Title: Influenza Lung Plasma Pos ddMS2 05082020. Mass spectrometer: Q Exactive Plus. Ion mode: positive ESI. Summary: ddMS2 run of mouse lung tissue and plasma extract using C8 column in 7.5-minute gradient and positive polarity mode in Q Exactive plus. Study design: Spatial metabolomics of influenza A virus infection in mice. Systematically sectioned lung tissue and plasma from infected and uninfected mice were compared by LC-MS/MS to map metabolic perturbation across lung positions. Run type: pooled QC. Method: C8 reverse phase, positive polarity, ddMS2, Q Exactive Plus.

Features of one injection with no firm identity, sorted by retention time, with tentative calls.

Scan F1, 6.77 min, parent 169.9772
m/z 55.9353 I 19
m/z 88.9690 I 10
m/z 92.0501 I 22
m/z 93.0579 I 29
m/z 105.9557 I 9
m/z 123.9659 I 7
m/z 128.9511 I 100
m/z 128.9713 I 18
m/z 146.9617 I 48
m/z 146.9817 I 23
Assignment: Likely inorganic or metal-containing ion.

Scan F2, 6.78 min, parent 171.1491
m/z 55.0551 I 20 <C4H7+>
m/z 69.0706 I 10 <C5H9+>
m/z 72.0451 I 84 <C3H6NO+ (C6H13N lost)>
m/z 83.0862 I 24 <C6H11+ (C3H8N2O lost)>
m/z 88.9532 I 36
m/z 89.0715 I 80 <C3H9N2O+ (C6H10 lost)>
m/z 106.9636 I 8
m/z 141.9705 I 8
m/z 147.9689 I 8
m/z 171.1495 I 100 <C9H19N2O+ precursor>
Assignment: Ion C9H19N2O+, likely [M+H]+ of C9H18N2O; structure open.
Structure candidates for C9H18N2O [M+H]+, most likely first: 0.24 3-Cyclohexyl-1,1-dimethylurea, CN(C)C(=O)NC1CCCCC1; 0.76 other

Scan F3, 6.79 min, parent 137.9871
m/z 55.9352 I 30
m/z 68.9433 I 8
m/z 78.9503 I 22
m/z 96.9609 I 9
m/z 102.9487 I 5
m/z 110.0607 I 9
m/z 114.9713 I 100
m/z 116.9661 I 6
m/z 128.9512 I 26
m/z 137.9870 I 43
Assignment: Reads as iron adduct ion (FeC4H6N2+).

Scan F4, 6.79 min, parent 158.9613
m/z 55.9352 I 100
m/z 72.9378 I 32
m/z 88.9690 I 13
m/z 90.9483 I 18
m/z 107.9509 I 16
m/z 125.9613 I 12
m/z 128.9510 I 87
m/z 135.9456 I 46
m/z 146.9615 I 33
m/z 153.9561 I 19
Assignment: Likely inorganic or metal-containing ion.

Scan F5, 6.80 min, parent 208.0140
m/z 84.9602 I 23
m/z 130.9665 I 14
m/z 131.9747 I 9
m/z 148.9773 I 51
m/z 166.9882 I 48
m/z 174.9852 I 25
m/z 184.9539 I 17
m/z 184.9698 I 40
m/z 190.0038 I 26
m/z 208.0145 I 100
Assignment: Likely inorganic or metal-containing ion.

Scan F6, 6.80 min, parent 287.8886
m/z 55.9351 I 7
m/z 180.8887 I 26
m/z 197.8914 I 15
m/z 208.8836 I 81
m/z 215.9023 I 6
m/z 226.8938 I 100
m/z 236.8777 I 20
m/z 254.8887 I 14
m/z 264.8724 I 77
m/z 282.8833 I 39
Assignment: Likely inorganic or metal-containing ion.

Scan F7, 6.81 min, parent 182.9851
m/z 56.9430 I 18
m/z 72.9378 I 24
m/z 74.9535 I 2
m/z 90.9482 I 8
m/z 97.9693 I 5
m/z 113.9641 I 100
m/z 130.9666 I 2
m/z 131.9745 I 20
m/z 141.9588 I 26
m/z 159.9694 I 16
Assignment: Likely inorganic or metal-containing ion.

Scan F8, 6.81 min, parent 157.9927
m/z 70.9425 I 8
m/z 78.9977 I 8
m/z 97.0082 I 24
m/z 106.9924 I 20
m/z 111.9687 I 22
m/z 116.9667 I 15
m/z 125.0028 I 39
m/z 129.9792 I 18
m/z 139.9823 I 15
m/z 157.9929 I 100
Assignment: Neutral losses: H2O to 139.9823. No confident formula. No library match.

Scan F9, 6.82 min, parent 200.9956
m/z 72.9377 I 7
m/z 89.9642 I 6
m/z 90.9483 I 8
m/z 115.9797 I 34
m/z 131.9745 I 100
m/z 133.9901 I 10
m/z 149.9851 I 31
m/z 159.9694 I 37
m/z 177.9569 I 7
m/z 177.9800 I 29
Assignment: Likely inorganic or metal-containing ion.

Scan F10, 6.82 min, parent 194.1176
m/z 58.0660 I 21 <C3H8N+>
m/z 82.9339 I 7
m/z 107.0496 I 13 <C7H7O+ (C4H9NO lost)>
m/z 118.9550 I 4
m/z 135.0443 I 87 <C8H7O2+ (C3H9N lost)>
m/z 141.9707 I 12
m/z 170.9142 I 5
m/z 170.9731 I 16
m/z 188.9251 I 12
m/z 194.1179 I 100 <C11H16NO2+ precursor>
Assignment: Ion C11H16NO2+, likely [M+H]+ of C11H15NO2; structure open. A better scan would help confirm this.

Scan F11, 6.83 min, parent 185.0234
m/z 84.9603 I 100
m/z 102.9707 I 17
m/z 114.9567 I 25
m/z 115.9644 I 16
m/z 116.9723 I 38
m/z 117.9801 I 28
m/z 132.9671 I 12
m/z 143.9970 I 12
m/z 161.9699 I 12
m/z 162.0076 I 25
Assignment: Likely inorganic or metal-containing ion.

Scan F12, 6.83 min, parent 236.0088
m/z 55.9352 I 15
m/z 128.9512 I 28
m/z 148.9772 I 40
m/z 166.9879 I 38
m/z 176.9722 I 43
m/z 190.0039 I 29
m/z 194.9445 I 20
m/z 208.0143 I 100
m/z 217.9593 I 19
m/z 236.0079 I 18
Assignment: Likely inorganic or metal-containing ion.

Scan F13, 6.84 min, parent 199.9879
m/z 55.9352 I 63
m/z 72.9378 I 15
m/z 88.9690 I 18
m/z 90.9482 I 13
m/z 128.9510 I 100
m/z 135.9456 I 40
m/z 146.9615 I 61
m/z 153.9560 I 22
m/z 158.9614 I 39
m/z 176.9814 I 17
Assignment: Likely inorganic or metal-containing ion.

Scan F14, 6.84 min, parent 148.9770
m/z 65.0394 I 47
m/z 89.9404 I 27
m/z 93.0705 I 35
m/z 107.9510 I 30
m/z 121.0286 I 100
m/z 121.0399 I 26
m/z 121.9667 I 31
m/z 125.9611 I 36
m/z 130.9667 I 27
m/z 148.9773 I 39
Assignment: Likely inorganic or metal-containing ion. A better scan would help confirm this.

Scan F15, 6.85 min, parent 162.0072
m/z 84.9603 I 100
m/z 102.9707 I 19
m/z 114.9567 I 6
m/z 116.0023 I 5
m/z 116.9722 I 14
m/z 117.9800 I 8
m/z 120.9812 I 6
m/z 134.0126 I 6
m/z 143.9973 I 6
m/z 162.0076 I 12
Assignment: Likely inorganic or metal-containing ion.
